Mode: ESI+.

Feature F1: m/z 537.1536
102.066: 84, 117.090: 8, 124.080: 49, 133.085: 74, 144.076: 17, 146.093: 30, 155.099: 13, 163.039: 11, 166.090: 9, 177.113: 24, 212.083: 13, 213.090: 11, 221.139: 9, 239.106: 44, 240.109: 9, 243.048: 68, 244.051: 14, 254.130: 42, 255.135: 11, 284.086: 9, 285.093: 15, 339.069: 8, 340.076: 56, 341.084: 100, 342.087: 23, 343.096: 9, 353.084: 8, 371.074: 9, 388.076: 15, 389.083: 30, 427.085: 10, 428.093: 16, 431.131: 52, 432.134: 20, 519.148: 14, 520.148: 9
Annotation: Precursor loses H2O to 519.148. Ranked ion formulas (unconfirmed): C25H29O13+, score 0.37; C23H30NaO13+, score 0.16; C29H29O8S+, score 0.14. It comes off at 506 s.

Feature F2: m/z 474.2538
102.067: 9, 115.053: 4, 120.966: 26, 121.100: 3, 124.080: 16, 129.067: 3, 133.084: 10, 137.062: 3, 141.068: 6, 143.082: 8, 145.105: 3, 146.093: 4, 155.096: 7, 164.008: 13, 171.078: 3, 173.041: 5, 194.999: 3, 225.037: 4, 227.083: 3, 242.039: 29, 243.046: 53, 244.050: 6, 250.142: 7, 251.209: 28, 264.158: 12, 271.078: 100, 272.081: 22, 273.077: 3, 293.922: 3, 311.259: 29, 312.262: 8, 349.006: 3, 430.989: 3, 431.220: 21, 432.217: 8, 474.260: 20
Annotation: Best ion formula, uncertain: C21H42NNaO7P+. A better scan would help confirm this. It comes off at 583 s.

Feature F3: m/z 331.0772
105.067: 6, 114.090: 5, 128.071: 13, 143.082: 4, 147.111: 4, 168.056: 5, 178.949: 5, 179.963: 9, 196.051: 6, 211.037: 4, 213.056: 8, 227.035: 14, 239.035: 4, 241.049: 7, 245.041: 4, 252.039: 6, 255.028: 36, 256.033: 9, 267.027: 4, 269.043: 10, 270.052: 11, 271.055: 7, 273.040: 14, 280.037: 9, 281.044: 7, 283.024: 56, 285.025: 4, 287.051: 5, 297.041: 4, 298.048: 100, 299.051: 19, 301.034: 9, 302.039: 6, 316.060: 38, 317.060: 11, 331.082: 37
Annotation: Best ion formula, uncertain: C17H15O7+. Estimated probability 0.86. It comes off at 432 s.
Peak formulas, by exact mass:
- 105.067 C8H9+
- 211.037 C13H7O3+ (loss of C4H8O4)
- 227.035 C13H7O4+ (loss of C4H8O3)
- 241.049 C14H9O4+ (loss of C3H6O3)
- 245.041 C13H9O5+ (loss of C4H6O2)
- 269.043 C15H9O5+ (loss of C2H6O2)
- 273.040 C14H9O6+ (loss of C3H6O)
- 281.044 C16H9O5+ (loss of CH6O2)
- 287.051 C15H11O6+ (loss of C2H4O)
- 301.034 C15H9O7+ (loss of C2H6)
- 331.082 C17H15O7+ precursor

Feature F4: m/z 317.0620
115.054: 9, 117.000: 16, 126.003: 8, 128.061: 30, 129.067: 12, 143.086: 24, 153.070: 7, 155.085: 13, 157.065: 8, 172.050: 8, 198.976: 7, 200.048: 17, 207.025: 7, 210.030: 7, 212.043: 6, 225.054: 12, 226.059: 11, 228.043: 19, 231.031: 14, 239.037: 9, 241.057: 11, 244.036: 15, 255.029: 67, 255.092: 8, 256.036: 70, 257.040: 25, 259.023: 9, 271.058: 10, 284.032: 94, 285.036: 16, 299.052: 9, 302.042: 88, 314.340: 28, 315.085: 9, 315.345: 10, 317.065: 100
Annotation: Best ion formula, uncertain: C16H13O7+. Estimated probability 0.83. It comes off at 504 s.
Peak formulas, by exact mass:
- 115.054 C9H7+
- 153.070 C12H9+ (loss of C4H4O7)
- 155.085 C12H11+ (loss of C4H2O7)
- 157.065 C11H9O+ (loss of C5H4O6)
- 225.054 C14H9O3+ (loss of C2H4O4)
- 259.023 C13H7O6+ (loss of C3H6O)
- 271.058 C15H11O5+ (loss of CH2O2)
- 299.052 C16H11O6+ (loss of H2O)
- 317.065 C16H13O7+ precursor

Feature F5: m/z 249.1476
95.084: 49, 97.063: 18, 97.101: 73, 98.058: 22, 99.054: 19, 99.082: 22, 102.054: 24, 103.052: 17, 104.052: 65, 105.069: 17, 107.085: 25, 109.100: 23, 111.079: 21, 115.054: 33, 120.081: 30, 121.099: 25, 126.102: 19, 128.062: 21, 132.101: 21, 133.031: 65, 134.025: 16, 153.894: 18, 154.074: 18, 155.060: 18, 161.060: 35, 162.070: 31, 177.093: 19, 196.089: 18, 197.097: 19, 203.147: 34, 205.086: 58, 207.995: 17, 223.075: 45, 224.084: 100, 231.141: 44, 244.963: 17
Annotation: By mass alone: 99.082 C6H11O+, 97.101 C7H13+. It comes off at 390 s.

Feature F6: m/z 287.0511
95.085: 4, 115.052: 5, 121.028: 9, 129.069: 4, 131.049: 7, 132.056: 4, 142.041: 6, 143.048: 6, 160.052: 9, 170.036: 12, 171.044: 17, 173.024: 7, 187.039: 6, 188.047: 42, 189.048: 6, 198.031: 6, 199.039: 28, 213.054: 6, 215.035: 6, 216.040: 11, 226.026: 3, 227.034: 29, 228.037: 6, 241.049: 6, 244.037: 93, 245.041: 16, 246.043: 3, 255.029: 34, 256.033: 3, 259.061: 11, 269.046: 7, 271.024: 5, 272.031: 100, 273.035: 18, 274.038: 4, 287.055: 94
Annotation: Ranked ion formulas (unconfirmed): C15H11O6+, score 0.53; C9H12N4O5P+, score 0.14. The first would be C15H10O6 as [M+H]+. If C15H11O6+: peaks explained: 259.061 C14H11O5+, 241.049 C14H9O4+, 227.034 C13H7O4+, 215.035 C12H7O4+, 213.054 C13H9O3+, 199.039 C12H7O3+, 187.039 C11H7O3+, 171.044 C11H7O2+, 143.048 C10H7O+, 131.049 C9H7O+, 121.028 C7H5O2+, 115.052 C9H7+. It comes off at 495 s.

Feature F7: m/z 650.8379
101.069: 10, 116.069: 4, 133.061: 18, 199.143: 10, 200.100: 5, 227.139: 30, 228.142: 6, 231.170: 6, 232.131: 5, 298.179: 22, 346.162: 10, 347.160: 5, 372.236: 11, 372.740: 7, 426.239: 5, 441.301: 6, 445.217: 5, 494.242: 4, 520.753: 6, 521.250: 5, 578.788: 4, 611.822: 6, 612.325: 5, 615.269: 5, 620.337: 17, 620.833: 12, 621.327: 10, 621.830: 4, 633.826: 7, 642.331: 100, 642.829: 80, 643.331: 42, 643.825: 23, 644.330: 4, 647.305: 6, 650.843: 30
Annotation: Precursor loses CH2O to 620.833. By mass alone: 101.069 C4H9N2O+. It comes off at 271 s.

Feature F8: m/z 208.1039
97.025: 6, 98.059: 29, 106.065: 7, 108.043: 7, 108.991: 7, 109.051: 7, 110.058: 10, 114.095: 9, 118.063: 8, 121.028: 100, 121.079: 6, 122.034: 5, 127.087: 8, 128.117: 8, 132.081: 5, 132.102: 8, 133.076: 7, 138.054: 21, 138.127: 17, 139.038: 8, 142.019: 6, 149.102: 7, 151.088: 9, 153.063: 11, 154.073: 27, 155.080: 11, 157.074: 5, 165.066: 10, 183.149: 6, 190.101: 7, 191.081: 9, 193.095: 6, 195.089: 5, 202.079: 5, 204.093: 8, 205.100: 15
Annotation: Precursor loses 3 H2O to 154.073. It comes off at 114 s.

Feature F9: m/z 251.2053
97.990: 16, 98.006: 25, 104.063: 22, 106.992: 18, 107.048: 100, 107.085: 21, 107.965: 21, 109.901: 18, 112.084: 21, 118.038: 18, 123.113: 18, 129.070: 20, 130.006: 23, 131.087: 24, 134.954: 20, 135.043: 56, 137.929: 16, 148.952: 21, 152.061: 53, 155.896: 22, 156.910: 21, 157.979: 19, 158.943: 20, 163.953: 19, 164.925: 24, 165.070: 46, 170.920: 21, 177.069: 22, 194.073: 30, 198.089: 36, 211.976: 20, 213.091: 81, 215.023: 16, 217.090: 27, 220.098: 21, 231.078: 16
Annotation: Best ion formula, uncertain: C13H28N2NaO+. This ion alone may not settle the call. Much of the strong signal is not assigned to this ion. It comes off at 585 s.

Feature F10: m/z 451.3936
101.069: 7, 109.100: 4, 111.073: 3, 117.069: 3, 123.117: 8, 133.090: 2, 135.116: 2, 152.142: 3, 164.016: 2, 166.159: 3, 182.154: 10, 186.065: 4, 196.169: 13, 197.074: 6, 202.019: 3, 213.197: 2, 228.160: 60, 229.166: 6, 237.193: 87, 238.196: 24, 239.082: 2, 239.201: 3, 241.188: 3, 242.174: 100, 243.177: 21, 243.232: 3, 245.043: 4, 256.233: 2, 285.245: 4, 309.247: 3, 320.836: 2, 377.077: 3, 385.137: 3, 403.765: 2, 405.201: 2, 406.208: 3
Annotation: By mass alone: 123.117 C9H15+, 101.069 C4H9N2O+. It comes off at 563 s.

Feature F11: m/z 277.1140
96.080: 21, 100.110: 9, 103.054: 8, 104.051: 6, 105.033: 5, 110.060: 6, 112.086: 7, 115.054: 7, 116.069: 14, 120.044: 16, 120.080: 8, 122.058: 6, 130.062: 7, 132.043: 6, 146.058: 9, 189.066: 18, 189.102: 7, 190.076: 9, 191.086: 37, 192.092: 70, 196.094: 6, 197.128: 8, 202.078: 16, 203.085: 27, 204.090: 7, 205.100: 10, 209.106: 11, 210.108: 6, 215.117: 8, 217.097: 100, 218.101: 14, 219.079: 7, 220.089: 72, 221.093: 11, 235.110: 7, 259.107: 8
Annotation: Likely calcium adduct ion: CaC11H25O3S+. Estimated probability 0.60. It comes off at 242 s.

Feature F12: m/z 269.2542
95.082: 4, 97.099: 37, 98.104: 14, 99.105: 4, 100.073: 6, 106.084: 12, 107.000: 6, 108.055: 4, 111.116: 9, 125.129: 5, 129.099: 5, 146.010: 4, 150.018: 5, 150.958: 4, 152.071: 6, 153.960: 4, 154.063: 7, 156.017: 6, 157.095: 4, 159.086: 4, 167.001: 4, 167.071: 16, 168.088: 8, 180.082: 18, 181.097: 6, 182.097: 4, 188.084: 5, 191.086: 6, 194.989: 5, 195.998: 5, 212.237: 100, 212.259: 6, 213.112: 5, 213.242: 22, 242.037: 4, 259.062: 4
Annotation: By mass alone: 97.099 C7H13+. Ranked ion formulas (unconfirmed): C16H33N2O+, score 0.10. It comes off at 661 s.

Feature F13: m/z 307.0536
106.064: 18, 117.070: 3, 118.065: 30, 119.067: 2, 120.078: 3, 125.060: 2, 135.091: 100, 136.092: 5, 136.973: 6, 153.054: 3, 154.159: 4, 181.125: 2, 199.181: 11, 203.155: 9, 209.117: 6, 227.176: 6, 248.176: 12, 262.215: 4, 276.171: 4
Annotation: Ranked ion formulas (unconfirmed): C13H11N2O7+, score 0.21. It comes off at 512 s.

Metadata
Sample origin: Photorhabdus or Xenorhabdus
MS platform: impact
Preparation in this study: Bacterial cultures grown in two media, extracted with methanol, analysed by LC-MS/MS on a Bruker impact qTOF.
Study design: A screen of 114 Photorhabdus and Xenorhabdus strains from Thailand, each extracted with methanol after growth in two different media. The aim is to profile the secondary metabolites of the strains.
Material: bacterial culture extract
Extract: methanol
Method: Bruker impact qTOF LC-MS/MS
Study: PhotoXeno Thai screen
